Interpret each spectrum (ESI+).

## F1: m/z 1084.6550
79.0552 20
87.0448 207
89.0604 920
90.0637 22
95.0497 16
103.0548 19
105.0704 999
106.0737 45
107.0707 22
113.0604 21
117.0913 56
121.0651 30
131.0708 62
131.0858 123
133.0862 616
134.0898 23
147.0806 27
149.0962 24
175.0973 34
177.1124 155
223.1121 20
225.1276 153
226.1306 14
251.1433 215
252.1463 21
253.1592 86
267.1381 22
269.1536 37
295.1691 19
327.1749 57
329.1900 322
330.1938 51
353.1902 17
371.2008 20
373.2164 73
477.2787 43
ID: Fragments with one fitting formula: 133.0862 C6H13O3+, 131.0858 C10H11+, 131.0708 C6H11O3+, 117.0913 C6H13O2+, 105.0704 C8H9+, 89.0604 C4H9O2+, 87.0448 C4H7O2+. Often a marker: 133.0862 (polyethylene glycol unit), 89.0604 (polyethylene glycol unit); isomers are possible. Formula: undetermined. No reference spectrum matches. Retention 18.4 min.

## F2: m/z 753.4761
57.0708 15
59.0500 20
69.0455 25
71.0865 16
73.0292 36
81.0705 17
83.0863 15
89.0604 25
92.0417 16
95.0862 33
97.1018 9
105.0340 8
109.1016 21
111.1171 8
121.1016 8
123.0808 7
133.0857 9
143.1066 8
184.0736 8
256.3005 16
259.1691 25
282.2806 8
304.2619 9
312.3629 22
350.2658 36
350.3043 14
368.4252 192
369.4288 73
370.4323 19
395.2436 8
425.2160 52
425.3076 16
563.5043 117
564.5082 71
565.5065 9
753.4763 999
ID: Fragments with one fitting formula: 109.1016 C8H13+, 95.0862 C7H11+, 89.0604 C4H9O2+, 83.0863 C6H11+, 81.0705 C6H9+, 73.0292 C3H5O2+, 71.0865 C5H11+, 69.0455 C3H5N2+, 59.0500 C3H7O+. Formula: undetermined. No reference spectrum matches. Retention 18.4 min.

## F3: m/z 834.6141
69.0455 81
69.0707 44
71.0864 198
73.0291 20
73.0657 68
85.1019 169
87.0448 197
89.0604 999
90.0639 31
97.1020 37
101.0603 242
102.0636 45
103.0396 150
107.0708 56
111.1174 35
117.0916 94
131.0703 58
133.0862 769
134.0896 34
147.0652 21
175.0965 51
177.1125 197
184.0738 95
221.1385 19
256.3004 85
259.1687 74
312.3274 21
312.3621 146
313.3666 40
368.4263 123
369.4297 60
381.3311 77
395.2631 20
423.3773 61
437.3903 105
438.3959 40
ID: Fragments with one fitting formula: 133.0862 C6H13O3+, 117.0916 C6H13O2+, 107.0708 C4H11O3+, 103.0396 C4H7O3+, 101.0603 C5H9O2+, 89.0604 C4H9O2+, 87.0448 C4H7O2+, 85.1019 C6H13+, 73.0657 C4H9O+, 71.0864 C5H11+, 69.0455 C3H5N2+. Often a marker: 133.0862 (polyethylene glycol unit), 89.0604 (polyethylene glycol unit); isomers are possible. Formula: undetermined. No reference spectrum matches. Retention 18.4 min.

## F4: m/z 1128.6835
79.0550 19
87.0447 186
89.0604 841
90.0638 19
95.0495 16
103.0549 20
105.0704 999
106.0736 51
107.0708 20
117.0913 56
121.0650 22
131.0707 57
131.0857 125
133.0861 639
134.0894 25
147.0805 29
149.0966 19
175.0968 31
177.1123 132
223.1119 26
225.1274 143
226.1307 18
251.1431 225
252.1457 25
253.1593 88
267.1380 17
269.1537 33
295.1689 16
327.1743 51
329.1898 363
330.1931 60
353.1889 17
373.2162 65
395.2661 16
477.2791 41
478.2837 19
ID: Fragments with one fitting formula: 133.0861 C6H13O3+, 131.0857 C10H11+, 131.0707 C6H11O3+, 117.0913 C6H13O2+, 105.0704 C8H9+, 89.0604 C4H9O2+, 87.0447 C4H7O2+. Often a marker: 133.0861 (polyethylene glycol unit), 89.0604 (polyethylene glycol unit); isomers are possible. Formula: undetermined. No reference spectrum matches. Retention 18.3 min.

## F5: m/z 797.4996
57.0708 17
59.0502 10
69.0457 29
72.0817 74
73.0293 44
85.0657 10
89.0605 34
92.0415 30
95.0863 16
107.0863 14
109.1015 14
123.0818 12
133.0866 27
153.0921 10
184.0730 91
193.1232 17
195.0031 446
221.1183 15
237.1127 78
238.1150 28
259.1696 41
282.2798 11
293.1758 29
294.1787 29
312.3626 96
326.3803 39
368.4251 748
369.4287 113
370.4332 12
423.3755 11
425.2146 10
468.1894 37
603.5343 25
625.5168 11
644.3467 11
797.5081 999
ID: Fragments with one fitting formula: 73.0293 C3H5O2+, 72.0817 C4H10N+. Formula: undetermined. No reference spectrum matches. Retention 18.4 min.

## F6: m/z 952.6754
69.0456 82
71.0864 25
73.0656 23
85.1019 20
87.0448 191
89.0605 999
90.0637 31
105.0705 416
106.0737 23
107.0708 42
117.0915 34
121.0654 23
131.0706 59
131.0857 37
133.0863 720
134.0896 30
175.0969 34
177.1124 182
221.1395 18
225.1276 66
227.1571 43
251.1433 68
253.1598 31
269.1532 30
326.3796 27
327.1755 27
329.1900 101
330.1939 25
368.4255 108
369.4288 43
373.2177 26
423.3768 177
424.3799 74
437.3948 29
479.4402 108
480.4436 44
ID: Fragments with one fitting formula: 133.0863 C6H13O3+, 131.0706 C6H11O3+, 105.0705 C8H9+, 89.0605 C4H9O2+, 87.0448 C4H7O2+, 69.0456 C3H5N2+. Often a marker: 133.0863 (polyethylene glycol unit), 89.0605 (polyethylene glycol unit); isomers are possible. Formula: undetermined. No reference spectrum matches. Retention 18.4 min.

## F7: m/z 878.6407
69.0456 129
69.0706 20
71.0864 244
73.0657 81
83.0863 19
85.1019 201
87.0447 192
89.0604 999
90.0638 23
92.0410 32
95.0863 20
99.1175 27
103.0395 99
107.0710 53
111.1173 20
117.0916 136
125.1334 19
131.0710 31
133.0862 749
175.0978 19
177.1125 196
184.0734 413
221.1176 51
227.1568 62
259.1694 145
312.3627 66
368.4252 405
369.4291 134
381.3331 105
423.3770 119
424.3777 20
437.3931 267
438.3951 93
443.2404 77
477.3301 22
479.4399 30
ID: Fragments with one fitting formula: 133.0862 C6H13O3+, 117.0916 C6H13O2+, 107.0710 C4H11O3+, 103.0395 C4H7O3+, 89.0604 C4H9O2+, 87.0447 C4H7O2+, 85.1019 C6H13+, 73.0657 C4H9O+, 71.0864 C5H11+, 69.0456 C3H5N2+. Often a marker: 133.0862 (polyethylene glycol unit), 89.0604 (polyethylene glycol unit); isomers are possible. Formula: undetermined. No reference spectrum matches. Retention 18.4 min.

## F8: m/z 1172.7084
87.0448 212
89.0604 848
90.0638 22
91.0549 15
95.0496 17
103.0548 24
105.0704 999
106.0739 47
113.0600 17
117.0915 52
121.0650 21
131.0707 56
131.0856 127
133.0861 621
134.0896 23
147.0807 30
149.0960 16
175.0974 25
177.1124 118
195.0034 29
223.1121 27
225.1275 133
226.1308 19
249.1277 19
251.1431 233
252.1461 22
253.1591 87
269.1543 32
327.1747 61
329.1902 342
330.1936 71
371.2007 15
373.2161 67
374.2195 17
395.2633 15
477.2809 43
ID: Fragments with one fitting formula: 133.0861 C6H13O3+, 131.0856 C10H11+, 131.0707 C6H11O3+, 117.0915 C6H13O2+, 105.0704 C8H9+, 89.0604 C4H9O2+, 87.0448 C4H7O2+. Often a marker: 133.0861 (polyethylene glycol unit), 89.0604 (polyethylene glycol unit); isomers are possible. Formula: undetermined. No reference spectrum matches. Retention 18.3 min.

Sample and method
Source: Nostoc punctiforme
Mass spectrometer: Q Exactive
Preparation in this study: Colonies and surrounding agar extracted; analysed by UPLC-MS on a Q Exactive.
Study design: Nostoc punctiforme wild type and a pks2 knockout mutant were grown on nitrogen-replete (BG11) and nitrogen-free (BG110) agar. Colonies and surrounding agar were extracted to compare metabolite profiles between mutant and wild type.
Strain: ATCC 29133 (PCC 73102)
Genotype: pks2 knockout
Data set: Nostoc punctiforme ATCC 29133
Repository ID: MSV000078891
